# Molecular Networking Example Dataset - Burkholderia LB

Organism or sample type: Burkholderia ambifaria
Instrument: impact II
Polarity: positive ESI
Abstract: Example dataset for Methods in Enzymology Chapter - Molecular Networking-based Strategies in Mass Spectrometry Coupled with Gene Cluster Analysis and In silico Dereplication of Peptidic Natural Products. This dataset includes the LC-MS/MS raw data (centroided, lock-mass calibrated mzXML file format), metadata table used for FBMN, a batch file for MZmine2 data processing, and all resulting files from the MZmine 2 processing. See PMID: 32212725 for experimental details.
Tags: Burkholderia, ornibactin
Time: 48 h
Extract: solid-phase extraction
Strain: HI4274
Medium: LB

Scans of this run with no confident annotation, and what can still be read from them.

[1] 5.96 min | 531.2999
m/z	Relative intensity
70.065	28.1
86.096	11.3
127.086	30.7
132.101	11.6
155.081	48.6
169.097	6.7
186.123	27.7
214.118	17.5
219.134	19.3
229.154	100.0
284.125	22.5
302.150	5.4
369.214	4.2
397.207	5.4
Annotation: Fragments with one fitting formula: 86.096 C5H12N+, 70.065 C4H8N+. Often a marker: 70.065 (proline immonium); isomers are possible.

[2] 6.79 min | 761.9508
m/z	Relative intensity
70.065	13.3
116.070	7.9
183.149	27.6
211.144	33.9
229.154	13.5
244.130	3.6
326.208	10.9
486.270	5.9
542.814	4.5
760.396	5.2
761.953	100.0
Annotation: Fragments with one fitting formula: 116.070 C5H10NO2+, 70.065 C4H8N+. Often a marker: 70.065 (proline immonium); isomers are possible.

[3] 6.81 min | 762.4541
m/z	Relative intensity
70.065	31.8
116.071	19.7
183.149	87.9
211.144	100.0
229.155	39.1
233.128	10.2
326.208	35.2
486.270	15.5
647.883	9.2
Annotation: Fragments with one fitting formula: 116.071 C5H10NO2+, 70.065 C4H8N+. Often a marker: 70.065 (proline immonium); isomers are possible.

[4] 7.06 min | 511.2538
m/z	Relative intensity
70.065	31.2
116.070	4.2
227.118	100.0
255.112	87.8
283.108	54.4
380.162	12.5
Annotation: C27H35N4O6+; most likely C27H34N4O6 as [M+H]+. No structure assigned. This scan alone may not settle the call.

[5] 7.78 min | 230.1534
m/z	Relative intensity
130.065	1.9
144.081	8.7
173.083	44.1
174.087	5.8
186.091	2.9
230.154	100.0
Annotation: Fragment formulas: 186.091 C12H12NO+, 144.081 C10H10N+, 130.065 C9H8N+. [M+H]+ of C15H19NO; best candidate, uncertain: 3-Methyl-2-pentyl-1H-quinolin-4-one, CCCCCc1[nH]c2ccccc2c(=O)c1C.
Ranked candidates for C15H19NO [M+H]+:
- 62% 3-Methyl-2-pentyl-1H-quinolin-4-one, CCCCCc1[nH]c2ccccc2c(=O)c1C
- 4% 1-Methyl-2-pentyl-4(1H)-quinolinone, CCCCCc1cc(=O)c2ccccc2n1C
- 4% 2-methyl-3-pentyl-1H-quinolin-4-one, CCCCCc1c(C)[nH]c2ccccc2c1=O
- 30% other

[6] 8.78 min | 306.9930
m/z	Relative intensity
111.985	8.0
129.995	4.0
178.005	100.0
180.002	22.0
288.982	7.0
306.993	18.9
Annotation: Fragments: 288.982 C13H6ClN2O2S+, 178.005 C9H5ClNO+, 111.985 C4H2NOS+. [M+H]+ of C13H7ClN2O3S; a weak lead is O=C(O)c1csc(C(=O)c2c[nH]c3ccc(Cl)cc23)n1 or something close to it. Class: Indoles and derivatives.
Ranked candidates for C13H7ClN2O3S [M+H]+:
- 35% O=C(O)c1csc(C(=O)c2c[nH]c3ccc(Cl)cc23)n1
- 6% O=C(O)c1csc(C(=O)c2c[nH]c3cccc(Cl)c23)n1 (in silico)
- 4% O=C(O)c1csc(C(=O)c2c[nH]c3c(Cl)cccc23)n1 (in silico)
- 55% other

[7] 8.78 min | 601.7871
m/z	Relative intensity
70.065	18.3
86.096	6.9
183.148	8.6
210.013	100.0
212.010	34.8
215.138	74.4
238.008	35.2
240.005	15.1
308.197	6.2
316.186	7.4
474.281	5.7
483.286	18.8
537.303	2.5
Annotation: Fragments with one fitting formula: 86.096 C5H12N+, 70.065 C4H8N+. Often a marker: 70.065 (proline immonium); isomers are possible.

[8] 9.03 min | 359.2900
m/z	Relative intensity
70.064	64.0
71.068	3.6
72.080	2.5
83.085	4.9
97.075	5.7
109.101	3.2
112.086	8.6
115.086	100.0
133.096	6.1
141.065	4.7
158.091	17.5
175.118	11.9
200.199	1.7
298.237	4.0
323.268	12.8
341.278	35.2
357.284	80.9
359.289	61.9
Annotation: Precursor loses H2O to 341.278, 2 H2O to 323.268. Peaks explained: 341.278 C19H37N2O3+, 323.268 C19H35N2O2+, 133.096 C5H13N2O2+, 115.086 C5H11N2O+, 97.075 C5H9N2+, 70.064 C4H8N+. [M+H]+ of C19H38N2O4; probably 3-hydroxytetradecanoyl ornithine, CCCCCCCCCCCC(O)CC(=O)NC(CCCN)C(=O)O or a near isomer. Class: Carboxylic acids and derivatives.
Ranked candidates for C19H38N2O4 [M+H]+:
- 87% 3-hydroxytetradecanoyl ornithine, CCCCCCCCCCCC(O)CC(=O)NC(CCCN)C(=O)O
- 13% other

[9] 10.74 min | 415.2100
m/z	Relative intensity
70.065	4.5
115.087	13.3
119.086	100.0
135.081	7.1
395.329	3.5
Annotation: [M+H]+ of C24H30O6; a weak lead is Dimethyldibenzylidene sorbitol, Cc1ccc(C2OC3COC(c4ccc(C)c(C)c4)OC3C(C(O)CO)O2)cc1C or something close to it.
Ranked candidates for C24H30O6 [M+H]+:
- 49% Dimethyldibenzylidene sorbitol, Cc1ccc(C2OC3COC(c4ccc(C)c(C)c4)OC3C(C(O)CO)O2)cc1C
- 51% other

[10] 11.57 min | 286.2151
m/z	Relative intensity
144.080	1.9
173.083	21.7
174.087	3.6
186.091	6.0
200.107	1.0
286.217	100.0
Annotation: [M+H]+ of C19H27NO, probably HMNQ, CCCCCCCCCc1[nH]c2ccccc2c(=O)c1C.
Ranked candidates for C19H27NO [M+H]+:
- 80% HMNQ, CCCCCCCCCc1[nH]c2ccccc2c(=O)c1C
- 20% other
